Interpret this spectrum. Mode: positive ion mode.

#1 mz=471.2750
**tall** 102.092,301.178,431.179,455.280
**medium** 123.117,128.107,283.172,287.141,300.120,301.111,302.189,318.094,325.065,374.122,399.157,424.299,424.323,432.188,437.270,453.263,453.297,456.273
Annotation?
Ion formula probably C28H39O6+. Eluted at 231 s.

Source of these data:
Sample origin: Lecanicillium psalliotae
Acquired on: Xevo TQ MS
Sample metadata: strain: H35; medium: oats
Study: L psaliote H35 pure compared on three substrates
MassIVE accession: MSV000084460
